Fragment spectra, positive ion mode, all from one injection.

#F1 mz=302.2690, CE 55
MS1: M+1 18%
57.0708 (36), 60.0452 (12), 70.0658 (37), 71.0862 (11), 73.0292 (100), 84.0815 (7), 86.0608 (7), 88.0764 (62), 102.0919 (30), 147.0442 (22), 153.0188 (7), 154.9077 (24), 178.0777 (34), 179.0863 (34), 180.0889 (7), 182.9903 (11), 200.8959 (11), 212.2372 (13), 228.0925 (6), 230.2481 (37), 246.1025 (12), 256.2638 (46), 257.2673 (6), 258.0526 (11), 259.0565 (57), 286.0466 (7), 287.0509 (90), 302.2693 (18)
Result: Ion formula probably C17H36NO3+. Estimated probability 0.90. Elutes at 419 s.
Peak assignments: m/z 302.2693 C17H36NO3+ precursor; m/z 256.2638 C16H34NO+; m/z 230.2481 C14H32NO+; m/z 102.0919 C5H12NO+; m/z 88.0764 C4H10NO+; m/z 86.0608 C4H8NO+; m/z 84.0815 C5H10N+; m/z 73.0292 C3H5O2+; m/z 71.0862 C5H11+; m/z 70.0658 C4H8N+; m/z 60.0452 C2H6NO+; m/z 57.0708 C4H9+

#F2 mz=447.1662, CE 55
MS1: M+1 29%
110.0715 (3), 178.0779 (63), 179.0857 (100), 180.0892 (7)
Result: Ion formula probably C24H23N4O5+. Estimated probability 0.66. Elutes at 419 s.
Chance of each structure for C24H22N4O5 [M+H]+: O=C(NCC(=O)N1Cc2[nH]cnc2CC1C(=O)O)OCC1c2ccccc2-c2ccccc21: 47%; something else: 53%
Peak assignments: m/z 179.0857 C14H11+; m/z 178.0779 C14H10+•

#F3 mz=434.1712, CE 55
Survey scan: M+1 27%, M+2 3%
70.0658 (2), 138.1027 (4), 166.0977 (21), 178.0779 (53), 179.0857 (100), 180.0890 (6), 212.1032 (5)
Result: Ion formula probably C24H24N3O5+. Estimated probability 0.57. Elutes at 421 s.
Peak assignments: m/z 212.1032 C9H14N3O3+; m/z 179.0857 C14H11+; m/z 178.0779 C14H10+•; m/z 166.0977 C8H12N3O+; m/z 138.1027 C7H12N3+

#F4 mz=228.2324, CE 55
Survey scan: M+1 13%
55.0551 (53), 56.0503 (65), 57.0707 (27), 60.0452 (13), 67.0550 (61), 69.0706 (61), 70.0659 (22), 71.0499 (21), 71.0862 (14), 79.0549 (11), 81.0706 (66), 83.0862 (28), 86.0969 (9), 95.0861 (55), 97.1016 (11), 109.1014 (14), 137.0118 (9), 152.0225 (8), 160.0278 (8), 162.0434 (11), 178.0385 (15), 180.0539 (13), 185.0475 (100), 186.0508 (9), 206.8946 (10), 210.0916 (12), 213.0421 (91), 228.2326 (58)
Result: C14H30NO+; most likely C14H29NO as [M+H]+. No structure assigned. Estimated probability 0.89. Elutes at 423 s.
Peak assignments: m/z 228.2326 C14H30NO+ precursor; m/z 109.1014 C8H13+; m/z 97.1016 C7H13+; m/z 95.0861 C7H11+; m/z 86.0969 C5H12N+; m/z 83.0862 C6H11+; m/z 81.0706 C6H9+; m/z 79.0549 C6H7+; m/z 71.0862 C5H11+; m/z 71.0499 C4H7O+; m/z 70.0659 C4H8N+; m/z 69.0706 C5H9+; m/z 67.0550 C5H7+; m/z 60.0452 C2H6NO+; m/z 57.0707 C4H9+; m/z 56.0503 C3H6N+; m/z 55.0551 C4H7+

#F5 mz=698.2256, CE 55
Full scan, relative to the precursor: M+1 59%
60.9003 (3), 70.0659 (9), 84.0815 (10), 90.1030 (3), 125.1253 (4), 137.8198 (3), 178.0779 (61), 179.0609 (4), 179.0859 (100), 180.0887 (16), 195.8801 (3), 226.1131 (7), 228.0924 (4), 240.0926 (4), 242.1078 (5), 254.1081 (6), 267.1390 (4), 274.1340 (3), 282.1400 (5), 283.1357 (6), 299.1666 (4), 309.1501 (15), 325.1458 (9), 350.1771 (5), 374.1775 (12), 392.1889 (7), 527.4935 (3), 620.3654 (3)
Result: Fragments with one fitting formula: 84.0815 C5H10N+, 70.0659 C4H8N+. No formula scored well. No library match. Elutes at 428 s.

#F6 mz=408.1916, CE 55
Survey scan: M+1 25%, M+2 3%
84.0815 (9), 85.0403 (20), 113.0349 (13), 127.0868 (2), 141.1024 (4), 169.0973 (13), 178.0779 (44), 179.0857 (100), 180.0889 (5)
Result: C23H26N3O4+; most likely C23H25N3O4 as [M+H]+. No structure assigned. Class: Fluorenes. Estimated probability 0.73. Elutes at 429 s.
Chance of each structure for C23H25N3O4 [M+H]+: O=C1CNC(=O)C(CCCCNC(=O)OCC2c3ccccc3-c3ccccc32)N1: 42%; something else: 58%
Peak assignments: m/z 179.0857 C14H11+; m/z 178.0779 C14H10+•; m/z 169.0973 C8H13N2O2+; m/z 113.0349 C4H5N2O2+; m/z 85.0403 C3H5N2O+; m/z 84.0815 C5H10N+

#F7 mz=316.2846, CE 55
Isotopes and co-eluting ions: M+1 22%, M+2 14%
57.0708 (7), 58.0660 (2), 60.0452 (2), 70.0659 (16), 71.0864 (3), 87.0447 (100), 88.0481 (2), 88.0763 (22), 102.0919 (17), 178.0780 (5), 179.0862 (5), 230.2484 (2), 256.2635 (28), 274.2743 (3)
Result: Tentatively 2-[dodecyl(2-hydroxyethyl)amino]ethyl acetate, CCCCCCCCCCCCN(CCO)CCOC(C)=O or a related isomer (C18H37NO3, [M+H]+). Estimated probability 0.57. Elutes at 429 s.
Chance of each structure for C18H37NO3 [M+H]+: 2-[dodecyl(2-hydroxyethyl)amino]ethyl acetate, CCCCCCCCCCCCN(CCO)CCOC(C)=O: 57%; something else: 43%
Peak assignments: m/z 102.0919 C5H12NO+; m/z 88.0763 C4H10NO+; m/z 87.0447 C4H7O2+; m/z 70.0659 C4H8N+; m/z 57.0708 C4H9+

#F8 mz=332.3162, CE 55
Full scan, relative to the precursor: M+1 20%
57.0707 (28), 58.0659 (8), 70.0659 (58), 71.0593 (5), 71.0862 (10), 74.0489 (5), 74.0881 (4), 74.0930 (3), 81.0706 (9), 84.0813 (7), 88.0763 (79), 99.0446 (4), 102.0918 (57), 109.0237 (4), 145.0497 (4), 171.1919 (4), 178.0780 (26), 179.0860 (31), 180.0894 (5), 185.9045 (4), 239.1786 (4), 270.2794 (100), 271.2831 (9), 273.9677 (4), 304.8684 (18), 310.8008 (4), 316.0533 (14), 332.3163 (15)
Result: Composition C19H42NO3+; not identified further. Estimated probability 0.94. Elutes at 431 s.
Peak assignments: m/z 332.3163 C19H42NO3+ precursor; m/z 99.0446 C5H7O2+; m/z 81.0706 C6H9+; m/z 71.0862 C5H11+; m/z 57.0707 C4H9+

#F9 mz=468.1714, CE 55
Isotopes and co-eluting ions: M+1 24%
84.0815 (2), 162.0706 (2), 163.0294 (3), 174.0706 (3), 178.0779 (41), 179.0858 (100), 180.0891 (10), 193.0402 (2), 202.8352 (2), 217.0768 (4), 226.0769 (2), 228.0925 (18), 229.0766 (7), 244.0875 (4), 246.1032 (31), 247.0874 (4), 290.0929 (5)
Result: No formula scored well. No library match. Elutes at 431 s.

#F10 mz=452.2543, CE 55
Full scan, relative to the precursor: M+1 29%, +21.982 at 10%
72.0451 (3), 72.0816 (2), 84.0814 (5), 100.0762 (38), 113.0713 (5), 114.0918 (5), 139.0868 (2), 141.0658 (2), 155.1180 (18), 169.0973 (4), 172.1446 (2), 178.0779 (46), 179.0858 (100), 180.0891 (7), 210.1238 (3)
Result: Ion formula probably C26H34N3O4+. Estimated probability 0.59. Elutes at 431 s.
Peak assignments: m/z 179.0858 C14H11+; m/z 178.0779 C14H10+•; m/z 169.0973 C8H13N2O2+; m/z 155.1180 C8H15N2O+; m/z 114.0918 C6H12NO+; m/z 113.0713 C5H9N2O+; m/z 100.0762 C5H10NO+; m/z 84.0814 C5H10N+

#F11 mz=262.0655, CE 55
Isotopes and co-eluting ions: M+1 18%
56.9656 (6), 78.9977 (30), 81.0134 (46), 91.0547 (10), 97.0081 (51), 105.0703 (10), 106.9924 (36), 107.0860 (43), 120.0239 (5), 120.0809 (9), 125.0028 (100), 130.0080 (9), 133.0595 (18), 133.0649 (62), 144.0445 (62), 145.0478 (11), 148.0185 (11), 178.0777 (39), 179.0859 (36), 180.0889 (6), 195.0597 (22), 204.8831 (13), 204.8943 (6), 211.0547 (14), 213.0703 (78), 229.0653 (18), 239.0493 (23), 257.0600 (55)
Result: Fragments with one fitting formula: 120.0809 C8H10N+, 107.0860 C8H11+, 105.0703 C8H9+, 91.0547 C7H7+. No formula scored well. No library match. Elutes at 434 s.

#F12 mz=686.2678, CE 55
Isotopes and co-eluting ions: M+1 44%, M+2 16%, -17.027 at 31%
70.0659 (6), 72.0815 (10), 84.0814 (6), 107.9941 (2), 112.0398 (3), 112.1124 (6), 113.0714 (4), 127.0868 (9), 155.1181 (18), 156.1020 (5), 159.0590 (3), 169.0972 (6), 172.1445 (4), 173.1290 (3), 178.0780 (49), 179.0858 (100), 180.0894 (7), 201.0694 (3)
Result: Fragments with one fitting formula: 127.0868 C6H11N2O+, 112.1124 C7H14N+, 84.0814 C5H10N+, 72.0815 C4H10N+, 70.0659 C4H8N+. Ranked ion formulas (unconfirmed): C32H39F2N7O6P+ 0.15. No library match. Elutes at 435 s.

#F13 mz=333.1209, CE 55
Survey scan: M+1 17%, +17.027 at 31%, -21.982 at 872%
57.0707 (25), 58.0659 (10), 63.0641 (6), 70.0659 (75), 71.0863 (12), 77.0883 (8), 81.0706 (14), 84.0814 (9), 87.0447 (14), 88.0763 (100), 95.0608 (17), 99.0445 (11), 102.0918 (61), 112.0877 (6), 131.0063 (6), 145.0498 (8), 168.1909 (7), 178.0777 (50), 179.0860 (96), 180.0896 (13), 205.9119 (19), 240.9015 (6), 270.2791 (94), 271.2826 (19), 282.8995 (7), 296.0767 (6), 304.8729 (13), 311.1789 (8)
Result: C18H18N2NaO3+; most likely C18H18N2O3 as [M+Na]+. No structure assigned. Class: Fluorenes. Another ion of the same compound would help confirm this. Estimated probability 0.84. Elutes at 435 s.
Peak assignments: m/z 179.0860 C14H11+; m/z 178.0777 C14H10+•; m/z 102.0918 C5H12NO+; m/z 99.0445 C5H7O2+; m/z 95.0608 C5H7N2+; m/z 88.0763 C4H10NO+; m/z 87.0447 C4H7O2+; m/z 84.0814 C5H10N+; m/z 81.0706 C6H9+; m/z 71.0863 C5H11+; m/z 70.0659 C4H8N+; m/z 58.0659 C3H8N+; m/z 57.0707 C4H9+

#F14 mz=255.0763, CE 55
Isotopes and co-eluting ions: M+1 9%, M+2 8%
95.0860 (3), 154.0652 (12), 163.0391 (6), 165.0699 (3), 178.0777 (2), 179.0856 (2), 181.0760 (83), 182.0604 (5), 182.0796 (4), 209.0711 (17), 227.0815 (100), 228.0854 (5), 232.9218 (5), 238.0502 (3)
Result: C14H11N2O3+; most likely C14H10N2O3 as [M+H]+. No structure assigned. Estimated probability 0.98. Elutes at 436 s.
Chance of each structure for C14H10N2O3 [M+H]+: 9H-Pyrido(3,4-b)indole-3-carboxylic acid, 1-acetyl-, CC(=O)c1nc(C(=O)O)cc2c1[nH]c1ccccc12: 15%; O=C(O)c1cc2c([nH]c3ccccc32)c(C=CO)n1 (in silico): 10%; something else: 75%
Peak assignments: m/z 209.0711 C13H9N2O+; m/z 182.0604 C12H8NO+; m/z 181.0760 C12H9N2+; m/z 163.0391 C9H7O3+; m/z 154.0652 C11H8N+

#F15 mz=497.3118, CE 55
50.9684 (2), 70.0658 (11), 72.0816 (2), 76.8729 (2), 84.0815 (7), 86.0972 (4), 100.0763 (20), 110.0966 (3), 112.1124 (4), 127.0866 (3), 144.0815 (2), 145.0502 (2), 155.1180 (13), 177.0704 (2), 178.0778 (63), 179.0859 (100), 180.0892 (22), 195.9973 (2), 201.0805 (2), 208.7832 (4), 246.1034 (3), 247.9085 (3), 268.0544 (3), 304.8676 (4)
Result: Fragments with one fitting formula: 100.0763 C5H10NO+, 84.0815 C5H10N+, 70.0658 C4H8N+. No formula scored well. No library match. Elutes at 436 s.

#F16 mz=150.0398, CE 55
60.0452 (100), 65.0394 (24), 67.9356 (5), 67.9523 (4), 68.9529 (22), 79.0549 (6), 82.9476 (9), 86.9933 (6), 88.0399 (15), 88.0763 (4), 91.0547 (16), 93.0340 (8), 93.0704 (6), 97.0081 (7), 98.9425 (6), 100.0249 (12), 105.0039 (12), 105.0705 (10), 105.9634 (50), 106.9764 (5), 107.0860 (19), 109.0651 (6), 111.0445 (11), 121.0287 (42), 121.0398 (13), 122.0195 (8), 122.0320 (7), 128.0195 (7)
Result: C4H8NO5+; most likely C4H7NO5 as [M+H]+. No structure assigned. Some main peaks are unassigned, so the spectrum may be mixed. The spectrum may be mixed. Elutes at 437 s.

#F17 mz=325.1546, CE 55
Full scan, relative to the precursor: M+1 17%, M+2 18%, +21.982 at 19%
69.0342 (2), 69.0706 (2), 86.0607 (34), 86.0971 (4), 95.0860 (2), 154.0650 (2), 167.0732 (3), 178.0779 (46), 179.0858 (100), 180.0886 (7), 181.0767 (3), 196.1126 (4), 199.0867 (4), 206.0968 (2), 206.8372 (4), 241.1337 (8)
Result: C19H21N2O3+; most likely C19H20N2O3 as [M+H]+. No structure assigned. Class: Fluorenes. Estimated probability 0.84. Elutes at 442 s.
Peak assignments: m/z 241.1337 C15H17N2O+; m/z 179.0858 C14H11+; m/z 178.0779 C14H10+•; m/z 86.0971 C5H12N+; m/z 86.0607 C4H8NO+

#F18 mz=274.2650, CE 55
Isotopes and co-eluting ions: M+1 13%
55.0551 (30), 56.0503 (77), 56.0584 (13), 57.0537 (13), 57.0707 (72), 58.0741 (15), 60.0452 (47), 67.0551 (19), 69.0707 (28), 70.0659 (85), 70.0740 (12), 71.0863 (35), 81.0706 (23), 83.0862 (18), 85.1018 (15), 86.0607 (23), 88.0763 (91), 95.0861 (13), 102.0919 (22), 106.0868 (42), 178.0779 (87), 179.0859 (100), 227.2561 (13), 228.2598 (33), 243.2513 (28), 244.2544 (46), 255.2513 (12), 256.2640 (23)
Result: Mass differences fit CH2O to 244.2544, CH2O2 to 228.2598. Fragments with one fitting formula: 71.0863 C5H11+, 70.0659 C4H8N+. No formula scored well. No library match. Elutes at 442 s.

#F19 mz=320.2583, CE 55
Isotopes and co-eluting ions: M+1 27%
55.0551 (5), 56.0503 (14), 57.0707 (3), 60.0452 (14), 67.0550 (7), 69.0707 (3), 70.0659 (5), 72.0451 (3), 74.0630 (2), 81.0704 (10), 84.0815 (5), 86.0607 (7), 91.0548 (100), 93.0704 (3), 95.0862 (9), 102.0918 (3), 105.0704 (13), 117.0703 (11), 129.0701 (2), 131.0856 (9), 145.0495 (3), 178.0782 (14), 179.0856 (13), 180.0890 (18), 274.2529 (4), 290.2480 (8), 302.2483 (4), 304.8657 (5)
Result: C20H34NO2+; most likely C20H33NO2 as [M+H]+. No structure assigned. Estimated probability 0.82. Elutes at 444 s.
Peak assignments: m/z 131.0856 C10H11+; m/z 117.0703 C9H9+; m/z 105.0704 C8H9+; m/z 95.0862 C7H11+; m/z 91.0548 C7H7+; m/z 86.0607 C4H8NO+; m/z 84.0815 C5H10N+; m/z 81.0704 C6H9+; m/z 70.0659 C4H8N+; m/z 67.0550 C5H7+; m/z 60.0452 C2H6NO+; m/z 56.0503 C3H6N+; m/z 55.0551 C4H7+

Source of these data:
Source: Bacteroides fragilis
Acquired on: Thermo Q-Exactive HF
Preparation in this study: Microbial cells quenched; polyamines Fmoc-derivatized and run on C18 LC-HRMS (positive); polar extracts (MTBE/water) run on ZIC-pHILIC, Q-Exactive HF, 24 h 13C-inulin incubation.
Strain: ATCC 25285
Time: 24 h
Method: Fmoc-derivatization-LC-HRMS
Material: microbial cells
Treatment: 13C-labelled inulin tracer
Dataset: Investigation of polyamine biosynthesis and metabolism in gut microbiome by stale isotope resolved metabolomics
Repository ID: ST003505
